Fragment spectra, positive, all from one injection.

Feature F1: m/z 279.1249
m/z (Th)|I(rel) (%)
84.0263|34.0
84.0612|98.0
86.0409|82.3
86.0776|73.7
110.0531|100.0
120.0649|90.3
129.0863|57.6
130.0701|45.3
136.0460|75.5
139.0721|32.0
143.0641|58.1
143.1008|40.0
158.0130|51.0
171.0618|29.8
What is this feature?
Low-mass fragments fit 120.0649 C4H10NO3+. Observed at 1.1 min.

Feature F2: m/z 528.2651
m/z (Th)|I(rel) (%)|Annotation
110.0531|34.4|
230.1278|57.3|C13H16N3O+
234.1132|100.0|C13H16NO3+
235.1097|28.4|C15H13N3+•
244.1532|34.0|
248.1389|35.3|C13H18N3O2+
251.1390|28.8|C13H19N2O3+
253.1188|28.9|C12H17N2O4+
301.1566|26.5|C20H19N3+•
313.1602|28.2|C11H25N2O8+
341.2130|22.5|
349.1782|32.5|C21H23N3O2+•
377.1788|21.9|
474.2281|27.5|
What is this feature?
Likely formula C23H37N5O9 ([M+H]+, ion C23H38N5O9+). A better scan would help confirm this. Observed at 1.1 min.
Possible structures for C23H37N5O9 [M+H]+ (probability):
  CC(C)CC(NCC(=O)C(O)C(O)C(O)CO)C(=O)NC(Cc1cnc[nH]1)C(=O)N1CCCC1C(=O)O (in silico) 0.11
  not listed 0.89

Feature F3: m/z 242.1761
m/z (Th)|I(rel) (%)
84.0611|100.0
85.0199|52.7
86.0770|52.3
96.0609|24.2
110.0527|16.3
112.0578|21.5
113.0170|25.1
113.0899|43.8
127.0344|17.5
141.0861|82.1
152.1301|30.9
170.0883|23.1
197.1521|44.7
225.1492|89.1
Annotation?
Ion formula probably C13H24NO3+. Much of the strong signal is not assigned to this ion. Observed at 1.3 min.

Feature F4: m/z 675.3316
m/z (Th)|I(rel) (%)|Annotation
140.0685|3.3|
152.0384|3.5|
187.0943|4.0|
241.1184|13.3|
243.1241|4.6|
269.1197|4.2|C6H17N6O6+
270.1194|2.9|
511.2575|4.8|C18H37N7O10+•
528.2824|5.2|
529.2677|3.7|
546.2840|7.7|
658.3065|11.4|C27H44N7O12+ loss of NH3
659.3047|7.4|
675.3309|100.0|C27H47N8O12+ (precursor)
Identity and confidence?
Likely formula C27H46N8O12 ([M+H]+, ion C27H47N8O12+). A better scan would help confirm this. Observed at 1.3 min.
Possible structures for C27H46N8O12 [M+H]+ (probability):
  CC(C)CC(NC(=O)C(CCC(=O)O)NC(=O)C(N)CCCN=C(N)N)C(=O)NC(CCC(=O)O)C(=O)NC(CCC(=O)O)C(=O)O 0.12
  CCC(C)C(NC(=O)C(CCC(=O)O)NC(=O)C(N)CCCNC(=N)N)C(=O)NC(CCC(=O)O)C(=O)NC(CCC(=O)O)C(=O)O (in silico) 0.03
  not listed 0.85

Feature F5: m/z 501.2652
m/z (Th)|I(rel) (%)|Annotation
84.0261|25.5|
86.0773|67.3|
129.0866|24.3|
157.1184|79.4|
184.0962|14.6|C9H14NO3+
185.1168|19.5|C10H17O3+
203.0897|100.0|
212.0915|14.8|C10H14NO4+
216.1111|41.1|
241.0677|26.0|
282.1378|16.5|
283.0825|55.7|C13H15O7+
300.1111|20.4|
307.1231|23.8|C10H19N4O7+
Which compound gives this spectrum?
Likely formula C21H36N6O8 ([M+H]+, ion C21H37N6O8+). A better scan would help confirm this. Observed at 1.4 min.

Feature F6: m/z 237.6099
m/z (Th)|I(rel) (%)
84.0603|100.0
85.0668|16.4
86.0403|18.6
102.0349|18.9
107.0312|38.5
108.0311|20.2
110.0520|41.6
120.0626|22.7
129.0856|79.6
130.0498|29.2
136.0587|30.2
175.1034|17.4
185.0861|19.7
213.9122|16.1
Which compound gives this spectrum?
Not annotated. Observed at 1.5 min.

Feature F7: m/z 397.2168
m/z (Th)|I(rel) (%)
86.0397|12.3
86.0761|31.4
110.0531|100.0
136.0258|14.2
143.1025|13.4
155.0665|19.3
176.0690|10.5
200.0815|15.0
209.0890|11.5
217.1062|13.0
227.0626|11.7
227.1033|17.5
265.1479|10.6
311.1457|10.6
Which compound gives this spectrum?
Ion formula probably C17H29N6O5+. A better scan would help confirm this. Much of the strong signal is not assigned to this ion. Observed at 1.5 min.

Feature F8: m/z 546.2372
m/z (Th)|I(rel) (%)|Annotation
84.0608|19.0|
86.0405|32.5|
114.0524|24.7|
129.0842|42.1|
141.0858|16.9|
155.0702|22.2|C8H11O3+
187.0933|37.8|
203.0909|22.2|C9H15O5+
235.0814|46.0|
264.0898|21.3|C16H12N2O2+•
332.1393|100.0|C8H22N5O9+
341.1525|22.9|
361.1595|21.3|C15H25N2O8+
380.1739|20.1|C20H22N5O3+
What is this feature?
Ion formula probably C22H36N5O11+. A better scan would help confirm this. Observed at 1.5 min.

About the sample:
Acquired on: maXis
Preparation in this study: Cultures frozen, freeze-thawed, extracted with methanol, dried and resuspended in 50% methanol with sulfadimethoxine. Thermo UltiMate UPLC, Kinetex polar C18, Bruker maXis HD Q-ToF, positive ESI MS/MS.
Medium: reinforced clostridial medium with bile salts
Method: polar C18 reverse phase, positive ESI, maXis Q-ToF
Run type: medium control
Strain: Prevotella melaninogenica D18
Extract: methanol
Time: 72 h anaerobic incubation
Title: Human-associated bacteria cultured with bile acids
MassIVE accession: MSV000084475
